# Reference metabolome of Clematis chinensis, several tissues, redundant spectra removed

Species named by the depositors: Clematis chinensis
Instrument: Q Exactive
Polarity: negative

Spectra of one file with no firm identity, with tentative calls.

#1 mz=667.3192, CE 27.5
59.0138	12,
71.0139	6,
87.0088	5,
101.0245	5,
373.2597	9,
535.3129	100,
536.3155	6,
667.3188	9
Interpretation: Tentative composition C30H51O16-. (p = 0.51).
Peaks: 59.0138 = C2H3O2-; 71.0139 = C3H3O2-; 87.0088 = C3H3O3-; 101.0245 = C4H5O3-; 373.2597 = C20H37O6-; 535.3129 = C26H47O11-; 667.3188 = precursor

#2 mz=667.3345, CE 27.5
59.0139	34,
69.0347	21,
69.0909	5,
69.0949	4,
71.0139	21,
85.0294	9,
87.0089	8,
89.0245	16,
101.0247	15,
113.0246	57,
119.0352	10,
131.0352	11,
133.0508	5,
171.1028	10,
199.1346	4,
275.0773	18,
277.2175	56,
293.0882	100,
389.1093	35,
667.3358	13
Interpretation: Tentative composition C34H51O13-. (p = 0.81).
Peaks: 59.0139 = C2H3O2-; 69.0347 = C4H5O-; 71.0139 = C3H3O2-; 85.0294 = C4H5O2-; 87.0089 = C3H3O3-; 89.0245 = C3H5O3-; 101.0247 = C4H5O3-; 113.0246 = C5H5O3-; 119.0352 = C4H7O4-; 131.0352 = C5H7O4-; 133.0508 = C5H9O4-; 171.1028 = C9H15O3-; 199.1346 = C11H19O3-; 275.0773 = C11H15O8-; 277.2175 = C18H29O2-; 293.0882 = C11H17O9-; 389.1093 = C16H21O11-; 667.3358 = precursor

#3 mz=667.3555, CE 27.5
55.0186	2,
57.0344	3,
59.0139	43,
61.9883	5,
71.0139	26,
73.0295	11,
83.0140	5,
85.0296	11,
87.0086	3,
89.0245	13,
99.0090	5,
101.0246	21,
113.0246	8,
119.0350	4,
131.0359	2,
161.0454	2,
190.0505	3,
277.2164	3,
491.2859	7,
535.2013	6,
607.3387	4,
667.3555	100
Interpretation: Fragments with one fitting formula: 113.0246 C5H5O3-, 101.0246 C4H5O3-, 99.0090 C4H3O3-, 89.0245 C3H5O3-, 87.0086 C3H3O3-, 85.0296 C4H5O2-, 83.0140 C4H3O2-, 73.0295 C3H5O2-, 71.0139 C3H3O2-, 59.0139 C2H3O2-, 57.0344 C3H5O-, 55.0186 C3H3O-. Ranked ion formulas (unconfirmed): C32H51N4O11- (96% of fragment height).

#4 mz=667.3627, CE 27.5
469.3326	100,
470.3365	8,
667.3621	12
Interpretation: Ranked ion formulas (unconfirmed): C35H56O10P- (93% of fragment height).

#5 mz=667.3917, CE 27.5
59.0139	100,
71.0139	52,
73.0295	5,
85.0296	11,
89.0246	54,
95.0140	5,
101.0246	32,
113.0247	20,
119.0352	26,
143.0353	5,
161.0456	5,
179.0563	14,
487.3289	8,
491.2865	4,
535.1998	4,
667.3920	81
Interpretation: Tentative composition C32H59O14-.
Peaks: 59.0139 = C2H3O2-; 71.0139 = C3H3O2-; 73.0295 = C3H5O2-; 85.0296 = C4H5O2-; 89.0246 = C3H5O3-; 95.0140 = C5H3O2-; 101.0246 = C4H5O3-; 113.0247 = C5H5O3-; 119.0352 = C4H7O4-; 143.0353 = C6H7O4-; 161.0456 = C6H9O5-; 179.0563 = C6H11O6-; 487.3289 = C26H47O8-; 491.2865 = C24H43O10-; 667.3920 = precursor

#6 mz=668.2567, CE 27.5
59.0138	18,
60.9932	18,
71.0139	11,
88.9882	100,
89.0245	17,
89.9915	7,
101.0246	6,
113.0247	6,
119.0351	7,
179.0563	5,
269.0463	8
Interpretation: Ranked ion formulas (unconfirmed): C31H42NO15- (93% of fragment height). The first would be C31H43NO15 as [M-H]-. Under C31H42NO15-: fragments: 269.0463 C15H9O5-, 179.0563 C6H11O6-, 119.0351 C4H7O4-, 113.0247 C5H5O3-, 101.0246 C4H5O3-, 89.0245 C3H5O3-, 88.9882 C2HO4-, 71.0139 C3H3O2-, 60.9932 CHO3-, 59.0138 C2H3O2-.

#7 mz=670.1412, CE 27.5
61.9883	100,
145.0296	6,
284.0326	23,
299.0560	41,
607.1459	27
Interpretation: Ranked ion formulas (unconfirmed): C24H33NO19P- (98% of fragment height).

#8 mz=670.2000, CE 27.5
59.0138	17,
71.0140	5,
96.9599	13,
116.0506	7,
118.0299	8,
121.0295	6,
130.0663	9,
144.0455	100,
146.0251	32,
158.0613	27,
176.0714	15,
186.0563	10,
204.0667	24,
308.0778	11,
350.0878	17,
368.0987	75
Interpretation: Ranked ion formulas (unconfirmed): C29H36NO17- (95% of fragment height). The first would be C29H37NO17 as [M-H]-. Under C29H36NO17-: peaks explained: 368.0987 C16H18NO9-, 350.0878 C16H16NO8-, 308.0778 C14H14NO7-, 204.0667 C11H10NO3-, 186.0563 C11H8NO2-, 176.0714 C10H10NO2-, 158.0613 C10H8NO-, 144.0455 C9H6NO-, 130.0663 C9H8N-, 121.0295 C7H5O2-, 118.0299 C7H4NO-, 116.0506 C8H6N-, 71.0140 C3H3O2-, 59.0138 C2H3O2-.
